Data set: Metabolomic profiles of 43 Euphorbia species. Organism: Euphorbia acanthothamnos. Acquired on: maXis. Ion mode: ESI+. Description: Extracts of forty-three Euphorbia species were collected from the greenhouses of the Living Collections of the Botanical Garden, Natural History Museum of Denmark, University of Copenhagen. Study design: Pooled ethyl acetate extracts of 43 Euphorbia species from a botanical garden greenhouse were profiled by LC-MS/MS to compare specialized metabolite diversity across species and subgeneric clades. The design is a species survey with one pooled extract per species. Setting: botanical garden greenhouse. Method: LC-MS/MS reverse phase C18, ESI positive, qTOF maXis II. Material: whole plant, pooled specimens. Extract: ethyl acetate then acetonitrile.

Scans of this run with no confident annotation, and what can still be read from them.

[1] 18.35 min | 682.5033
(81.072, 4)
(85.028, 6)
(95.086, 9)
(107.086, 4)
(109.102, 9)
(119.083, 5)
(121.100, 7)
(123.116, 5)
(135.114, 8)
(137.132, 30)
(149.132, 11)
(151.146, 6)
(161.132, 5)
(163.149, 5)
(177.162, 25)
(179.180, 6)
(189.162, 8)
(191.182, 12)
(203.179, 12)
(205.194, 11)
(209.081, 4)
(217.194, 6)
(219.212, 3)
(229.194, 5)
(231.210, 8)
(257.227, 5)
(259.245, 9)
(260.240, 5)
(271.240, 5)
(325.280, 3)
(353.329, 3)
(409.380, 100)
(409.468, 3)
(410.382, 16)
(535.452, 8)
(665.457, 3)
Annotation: Ion formula probably C42H68NO6+.
Peak formulas, by exact mass: m/z 85.028 C4H5O2+ | m/z 123.116 C9H15+ | m/z 137.132 C10H17+ | m/z 149.132 C11H17+ | m/z 177.162 C13H21+ | m/z 189.162 C14H21+ | m/z 205.194 C15H25+ | m/z 217.194 C16H25+ | m/z 229.194 C17H25+ | m/z 271.240 C20H31+ | m/z 409.380 C30H49+

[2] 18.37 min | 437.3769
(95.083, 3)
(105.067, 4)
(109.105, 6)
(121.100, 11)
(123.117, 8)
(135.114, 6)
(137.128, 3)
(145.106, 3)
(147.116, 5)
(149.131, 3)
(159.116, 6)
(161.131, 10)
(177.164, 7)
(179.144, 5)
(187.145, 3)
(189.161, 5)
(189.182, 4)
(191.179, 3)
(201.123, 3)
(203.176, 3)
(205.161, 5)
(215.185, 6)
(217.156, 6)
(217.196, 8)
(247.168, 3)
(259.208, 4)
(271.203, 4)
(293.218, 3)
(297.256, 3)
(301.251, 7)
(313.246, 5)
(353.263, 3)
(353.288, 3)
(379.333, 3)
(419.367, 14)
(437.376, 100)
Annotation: Ion formula probably C31H49O+.

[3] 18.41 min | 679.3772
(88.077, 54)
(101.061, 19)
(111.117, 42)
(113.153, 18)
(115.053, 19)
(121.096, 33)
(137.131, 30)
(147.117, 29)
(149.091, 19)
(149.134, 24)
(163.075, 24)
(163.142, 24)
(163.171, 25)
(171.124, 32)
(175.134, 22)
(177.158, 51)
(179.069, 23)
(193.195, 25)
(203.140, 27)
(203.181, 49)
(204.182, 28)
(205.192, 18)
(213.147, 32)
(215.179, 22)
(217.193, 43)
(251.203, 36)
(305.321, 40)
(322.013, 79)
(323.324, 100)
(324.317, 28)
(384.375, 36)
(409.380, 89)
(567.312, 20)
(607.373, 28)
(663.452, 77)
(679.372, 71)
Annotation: By mass alone: 163.142 C7H19N2O2+, 149.091 C5H13N2O3+, 137.131 C10H17+, 115.053 C9H7+, 111.117 C8H15+.

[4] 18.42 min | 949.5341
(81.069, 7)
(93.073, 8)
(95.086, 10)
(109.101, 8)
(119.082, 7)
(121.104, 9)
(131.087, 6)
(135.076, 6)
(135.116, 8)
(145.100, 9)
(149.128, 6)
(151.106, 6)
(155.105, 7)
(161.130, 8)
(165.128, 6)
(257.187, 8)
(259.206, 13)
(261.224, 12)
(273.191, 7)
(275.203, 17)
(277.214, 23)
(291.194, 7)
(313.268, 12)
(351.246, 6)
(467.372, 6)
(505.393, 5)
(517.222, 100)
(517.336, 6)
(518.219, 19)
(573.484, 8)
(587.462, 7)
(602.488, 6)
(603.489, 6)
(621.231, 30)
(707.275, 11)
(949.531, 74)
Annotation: By mass alone: 155.105 C9H15O2+, 145.100 C11H13+, 135.116 C10H15+, 109.101 C8H13+, 81.069 C6H9+.

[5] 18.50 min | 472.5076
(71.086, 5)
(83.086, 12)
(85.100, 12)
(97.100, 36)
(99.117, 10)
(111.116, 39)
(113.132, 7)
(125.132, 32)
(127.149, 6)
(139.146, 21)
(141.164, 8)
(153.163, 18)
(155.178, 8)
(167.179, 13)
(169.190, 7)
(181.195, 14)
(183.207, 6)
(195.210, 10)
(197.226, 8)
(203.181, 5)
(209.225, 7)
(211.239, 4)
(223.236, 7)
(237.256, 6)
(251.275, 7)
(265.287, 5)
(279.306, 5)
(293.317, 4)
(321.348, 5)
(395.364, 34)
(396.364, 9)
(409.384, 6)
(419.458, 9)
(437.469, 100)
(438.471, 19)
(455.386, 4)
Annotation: Ion formula probably C30H66NO2+.
Peak formulas, by exact mass: m/z 71.086 C5H11+ | m/z 83.086 C6H11+ | m/z 85.100 C6H13+ | m/z 97.100 C7H13+ | m/z 99.117 C7H15+ | m/z 111.116 C8H15+ | m/z 113.132 C8H17+ | m/z 125.132 C9H17+ | m/z 139.146 C10H19+ | m/z 141.164 C10H21+ | m/z 153.163 C11H21+ | m/z 155.178 C11H23+ | m/z 167.179 C12H23+ | m/z 195.210 C14H27+ | m/z 197.226 C14H29+ | m/z 209.225 C15H29+ | m/z 237.256 C17H33+ | m/z 419.458 C30H59+ (2 H2O + NH3 lost) | m/z 437.469 C30H61O+ (H2O + NH3 lost)

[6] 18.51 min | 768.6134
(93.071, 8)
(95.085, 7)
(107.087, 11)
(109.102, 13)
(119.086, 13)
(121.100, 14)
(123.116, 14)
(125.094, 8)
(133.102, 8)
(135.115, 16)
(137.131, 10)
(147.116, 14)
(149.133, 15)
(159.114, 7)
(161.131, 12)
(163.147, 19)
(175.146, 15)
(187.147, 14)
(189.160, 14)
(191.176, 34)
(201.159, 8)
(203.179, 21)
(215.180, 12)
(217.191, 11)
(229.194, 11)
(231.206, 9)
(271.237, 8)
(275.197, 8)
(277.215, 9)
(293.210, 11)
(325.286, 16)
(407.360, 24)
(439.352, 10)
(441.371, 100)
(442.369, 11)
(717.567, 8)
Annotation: Ion C48H82NO6+, likely [M+NH4]+ of C48H78O6; structure open.
Peak formulas, by exact mass: m/z 95.085 C7H11+ | m/z 119.086 C9H11+ | m/z 123.116 C9H15+ | m/z 137.131 C10H17+ | m/z 147.116 C11H15+ | m/z 163.147 C12H19+ | m/z 175.146 C13H19+ | m/z 187.147 C14H19+ | m/z 229.194 C17H25+ | m/z 277.215 C18H29O2+ | m/z 293.210 C18H29O3+ | m/z 325.286 C24H37+ | m/z 439.352 C30H47O2+ | m/z 441.371 C30H49O2+

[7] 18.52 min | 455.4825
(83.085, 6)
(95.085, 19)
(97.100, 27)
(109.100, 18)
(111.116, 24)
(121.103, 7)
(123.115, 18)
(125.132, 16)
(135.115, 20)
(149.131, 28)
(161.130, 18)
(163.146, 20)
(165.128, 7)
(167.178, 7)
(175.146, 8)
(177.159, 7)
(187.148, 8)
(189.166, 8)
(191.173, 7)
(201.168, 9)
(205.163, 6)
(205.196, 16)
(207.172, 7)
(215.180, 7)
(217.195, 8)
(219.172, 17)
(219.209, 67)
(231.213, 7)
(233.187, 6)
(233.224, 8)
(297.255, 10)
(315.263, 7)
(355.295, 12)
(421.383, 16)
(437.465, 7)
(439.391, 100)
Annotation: By mass alone: 167.178 C12H23+, 125.132 C9H17+, 111.116 C8H15+, 109.100 C8H13+, 97.100 C7H13+, 95.085 C7H11+, 83.085 C6H11+.

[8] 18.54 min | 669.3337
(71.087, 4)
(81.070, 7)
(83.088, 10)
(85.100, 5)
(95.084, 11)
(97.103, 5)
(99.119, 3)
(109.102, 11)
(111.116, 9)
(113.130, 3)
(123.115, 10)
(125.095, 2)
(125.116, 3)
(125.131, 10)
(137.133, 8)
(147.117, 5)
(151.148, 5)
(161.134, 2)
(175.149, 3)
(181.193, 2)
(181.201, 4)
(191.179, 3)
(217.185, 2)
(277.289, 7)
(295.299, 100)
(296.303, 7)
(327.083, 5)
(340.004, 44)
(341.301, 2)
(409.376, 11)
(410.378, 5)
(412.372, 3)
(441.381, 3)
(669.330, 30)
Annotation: By mass alone: 151.148 C11H19+, 125.131 C9H17+, 111.116 C8H15+, 95.084 C7H11+, 81.070 C6H9+.

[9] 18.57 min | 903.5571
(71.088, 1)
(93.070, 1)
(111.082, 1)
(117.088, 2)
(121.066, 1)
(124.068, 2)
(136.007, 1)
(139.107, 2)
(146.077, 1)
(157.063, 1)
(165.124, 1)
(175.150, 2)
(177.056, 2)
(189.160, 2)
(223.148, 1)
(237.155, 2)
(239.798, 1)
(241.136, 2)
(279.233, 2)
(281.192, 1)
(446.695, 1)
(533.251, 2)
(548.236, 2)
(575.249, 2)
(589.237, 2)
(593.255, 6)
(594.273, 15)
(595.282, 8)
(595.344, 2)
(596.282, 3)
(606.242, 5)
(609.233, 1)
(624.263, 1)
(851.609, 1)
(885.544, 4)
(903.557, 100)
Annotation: Mass differences fit H2O to 885.544. By mass alone: 93.070 C7H9+.

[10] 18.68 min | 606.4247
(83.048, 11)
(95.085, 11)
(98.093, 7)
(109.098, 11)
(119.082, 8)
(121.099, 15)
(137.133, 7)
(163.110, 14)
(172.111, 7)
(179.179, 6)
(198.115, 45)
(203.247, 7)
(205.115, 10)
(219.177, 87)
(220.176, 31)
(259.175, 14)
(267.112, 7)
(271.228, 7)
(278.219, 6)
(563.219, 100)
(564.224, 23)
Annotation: By mass alone: 172.111 C12H14N+, 95.085 C7H11+.

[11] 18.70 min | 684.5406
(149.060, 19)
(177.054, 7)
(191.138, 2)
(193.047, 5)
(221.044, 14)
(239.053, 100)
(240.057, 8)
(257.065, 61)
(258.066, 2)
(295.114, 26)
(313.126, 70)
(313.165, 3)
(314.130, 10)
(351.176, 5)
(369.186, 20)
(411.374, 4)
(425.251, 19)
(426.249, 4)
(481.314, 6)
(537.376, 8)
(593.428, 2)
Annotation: Ion formula probably C39H74NO8+.
Peak formulas, by exact mass: m/z 149.060 C9H9O2+ | m/z 177.054 C10H9O3+ | m/z 239.053 C11H11O6+ | m/z 257.065 C11H13O7+ | m/z 313.126 C15H21O7+ | m/z 351.176 C19H27O6+

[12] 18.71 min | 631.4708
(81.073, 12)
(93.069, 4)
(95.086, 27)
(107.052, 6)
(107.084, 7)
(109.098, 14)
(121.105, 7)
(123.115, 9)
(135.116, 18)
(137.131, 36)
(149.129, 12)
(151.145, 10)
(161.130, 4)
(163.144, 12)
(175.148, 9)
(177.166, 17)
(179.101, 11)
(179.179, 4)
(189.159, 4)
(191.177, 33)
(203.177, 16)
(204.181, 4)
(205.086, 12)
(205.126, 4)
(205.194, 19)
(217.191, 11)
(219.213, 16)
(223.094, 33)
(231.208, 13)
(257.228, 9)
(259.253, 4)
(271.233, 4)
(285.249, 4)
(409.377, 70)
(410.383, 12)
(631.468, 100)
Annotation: Ion formula probably C40H64NaO4+. This ion alone may not settle the call.
Peak formulas, by exact mass: m/z 93.069 C7H9+ | m/z 107.084 C8H11+ | m/z 135.116 C10H15+ | m/z 137.131 C10H17+ | m/z 175.148 C13H19+ | m/z 179.179 C13H23+ | m/z 203.177 C15H23+ | m/z 205.194 C15H25+ | m/z 223.094 C12H15O4+ | m/z 631.468 C40H64NaO4+ (precursor)

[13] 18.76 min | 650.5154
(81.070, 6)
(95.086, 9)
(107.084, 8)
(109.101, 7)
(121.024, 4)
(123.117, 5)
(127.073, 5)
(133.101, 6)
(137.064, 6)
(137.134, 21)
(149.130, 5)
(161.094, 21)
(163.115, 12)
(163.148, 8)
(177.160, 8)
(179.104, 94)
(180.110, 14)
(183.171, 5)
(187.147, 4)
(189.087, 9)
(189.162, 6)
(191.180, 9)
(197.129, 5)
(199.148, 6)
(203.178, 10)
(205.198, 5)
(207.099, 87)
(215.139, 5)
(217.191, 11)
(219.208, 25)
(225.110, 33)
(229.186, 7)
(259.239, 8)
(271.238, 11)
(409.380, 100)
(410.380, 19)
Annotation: By mass alone: 163.148 C12H19+, 133.101 C10H13+, 109.101 C8H13+, 81.070 C6H9+.

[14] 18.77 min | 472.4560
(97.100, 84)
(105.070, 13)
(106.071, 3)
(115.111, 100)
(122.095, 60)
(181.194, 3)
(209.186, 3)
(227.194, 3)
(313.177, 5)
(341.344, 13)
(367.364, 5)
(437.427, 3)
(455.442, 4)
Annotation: By mass alone: 115.111 C7H15O+, 97.100 C7H13+.

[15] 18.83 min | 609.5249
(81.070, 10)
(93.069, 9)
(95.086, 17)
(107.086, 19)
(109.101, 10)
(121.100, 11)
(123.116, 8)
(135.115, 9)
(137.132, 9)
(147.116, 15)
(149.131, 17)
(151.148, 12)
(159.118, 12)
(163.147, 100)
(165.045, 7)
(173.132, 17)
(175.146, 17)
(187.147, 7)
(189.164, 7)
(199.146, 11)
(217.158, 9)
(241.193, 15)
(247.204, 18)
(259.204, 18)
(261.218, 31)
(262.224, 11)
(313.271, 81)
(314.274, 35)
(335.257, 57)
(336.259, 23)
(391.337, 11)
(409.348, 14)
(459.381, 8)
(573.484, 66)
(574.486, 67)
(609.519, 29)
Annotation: Mass differences fit H2O + NH3 to 574.486. By mass alone: 173.132 C13H17+, 163.147 C12H19+, 151.148 C11H19+, 149.131 C11H17+, 147.116 C11H15+, 135.115 C10H15+, 123.116 C9H15+, 109.101 C8H13+, 95.086 C7H11+, 93.069 C7H9+, 81.070 C6H9+.
